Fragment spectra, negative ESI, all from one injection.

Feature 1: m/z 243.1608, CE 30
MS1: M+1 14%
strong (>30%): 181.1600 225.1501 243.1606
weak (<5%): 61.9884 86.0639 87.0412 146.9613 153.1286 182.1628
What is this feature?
Precursor loses H2O to 225.1501. Likely Brassylic acid, O=C(O)CCCCCCCCCCCC(=O)O or a close isomer (C13H24O4, [M-H]-). Class: Fatty Acyls. Elutes at 725 s.
Candidates for C13H24O4 [M-H]-, with the chance of each: Brassylic acid, O=C(O)CCCCCCCCCCCC(=O)O, p=0.85; none of these, p=0.15

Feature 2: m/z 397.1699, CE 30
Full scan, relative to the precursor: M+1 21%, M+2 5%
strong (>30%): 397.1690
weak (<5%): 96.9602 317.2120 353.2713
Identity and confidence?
Precursor loses SO3 to 317.2120. Tentative composition C20H29O6S-. Elutes at 726 s.
Candidates for C20H30O6S [M-H]-, with the chance of each: CC1(CCOS(=O)(=O)O)C=C2C=CC3C(C)(C(=O)O)CCCC3(C)C2CC1, p=0.13; CC12CCC(OS(=O)(=O)O)C=C1CCC1C2CCC2(C)C(C(=O)O)CCC12, p=0.05; none of these, p=0.82

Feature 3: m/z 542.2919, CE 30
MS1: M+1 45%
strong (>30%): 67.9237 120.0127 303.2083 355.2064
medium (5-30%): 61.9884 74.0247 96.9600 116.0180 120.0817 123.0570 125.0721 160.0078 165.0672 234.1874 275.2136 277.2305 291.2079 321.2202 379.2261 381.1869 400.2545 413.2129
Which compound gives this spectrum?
Formula: undetermined. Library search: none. Elutes at 726 s.

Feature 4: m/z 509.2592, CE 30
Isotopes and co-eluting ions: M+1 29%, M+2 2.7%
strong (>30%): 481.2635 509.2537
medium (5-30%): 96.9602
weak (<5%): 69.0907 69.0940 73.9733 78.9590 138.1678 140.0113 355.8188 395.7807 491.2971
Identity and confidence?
Precursor loses CO to 481.2635. Tentative formulas, best first: C27H41O7S- (score 0.32, explains 49%). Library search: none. Elutes at 727 s.

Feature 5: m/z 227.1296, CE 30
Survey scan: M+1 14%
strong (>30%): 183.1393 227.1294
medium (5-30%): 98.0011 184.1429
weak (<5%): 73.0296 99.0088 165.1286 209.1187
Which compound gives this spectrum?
Precursor loses CO2 to 183.1393. Ion C12H19O4-, likely [M-H]- of C12H20O4; structure open. Class: Fatty Acyls. Elutes at 727 s.

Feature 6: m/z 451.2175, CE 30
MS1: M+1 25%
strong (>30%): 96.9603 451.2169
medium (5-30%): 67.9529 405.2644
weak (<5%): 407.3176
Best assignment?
Tentative composition C24H35O6S-. Class: Steroids and steroid derivatives. Elutes at 728 s.

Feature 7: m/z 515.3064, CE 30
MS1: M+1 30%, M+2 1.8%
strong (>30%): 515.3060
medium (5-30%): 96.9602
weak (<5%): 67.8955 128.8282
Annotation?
Ion C27H47O7S-, likely [M-H]- of C27H48O7S; structure open. Class: Steroids and steroid derivatives. A better scan would help confirm this. Elutes at 729 s.
Candidates for C27H48O7S [M-H]-, with the chance of each: CC(CO)CCCC(C)C1CCC2C3C(O)CC4C(O)C(OS(=O)(=O)O)CCC4(C)C3CCC12C, p=0.12; CC(CCCC(C)C1CCC2C3C(O)CC4C(O)C(O)CCC4(C)C3CCC12C)COS(=O)(=O)O, p=0.09; CC(C)C(CCC(C)C1CC(O)C2C3CC(O)C4CC(O)CCC4(C)C3CCC12C)OS(=O)(=O)O, p=0.05; CC(CCCC(C)C1CCC2C1(C)CCC1C3(C)CCC(O)CC3CC(O)C12O)COS(=O)(=O)O, p=0.04; none of these, p=0.70

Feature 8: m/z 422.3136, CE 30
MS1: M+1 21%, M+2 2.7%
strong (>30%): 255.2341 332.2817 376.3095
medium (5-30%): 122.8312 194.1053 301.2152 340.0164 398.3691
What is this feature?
Tentative composition C21H44NO7-. A better scan would help confirm this. Elutes at 731 s.

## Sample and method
Mass spectrometer: Thermo Scientific Q Exactive Plus
Repository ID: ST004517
